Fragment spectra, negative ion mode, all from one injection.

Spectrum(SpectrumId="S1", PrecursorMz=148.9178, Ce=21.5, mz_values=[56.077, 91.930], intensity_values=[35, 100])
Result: Likely inorganic or metal-containing ion. A better scan would help confirm this. Confidence 0.78. Observed at 23.3 min.

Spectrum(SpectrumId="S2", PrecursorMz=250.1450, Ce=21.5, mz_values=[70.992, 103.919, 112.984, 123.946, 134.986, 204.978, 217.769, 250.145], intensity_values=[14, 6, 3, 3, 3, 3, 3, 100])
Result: Likely inorganic or metal-containing ion. A better scan would help confirm this. Confidence 0.78. Observed at 23.3 min.

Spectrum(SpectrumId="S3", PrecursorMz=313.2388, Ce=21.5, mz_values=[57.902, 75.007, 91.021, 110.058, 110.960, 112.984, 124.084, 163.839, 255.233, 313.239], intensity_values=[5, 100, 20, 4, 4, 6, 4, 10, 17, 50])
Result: Ion C18H33O4-, likely [M-H]- of C18H34O4; structure open. Some main peaks are unassigned, so the spectrum may be mixed. Observed at 23.3 min.

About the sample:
Organism: Solanum lycopersicum
MS platform: Thermo Q Exactive Plus Orbitrap
Strain: Moneymaker
Treatment: hypoxia (48 h waterlogging)
Material: roots
Extract: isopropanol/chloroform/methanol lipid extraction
Method: C30 reversed phase, negative mode
Sample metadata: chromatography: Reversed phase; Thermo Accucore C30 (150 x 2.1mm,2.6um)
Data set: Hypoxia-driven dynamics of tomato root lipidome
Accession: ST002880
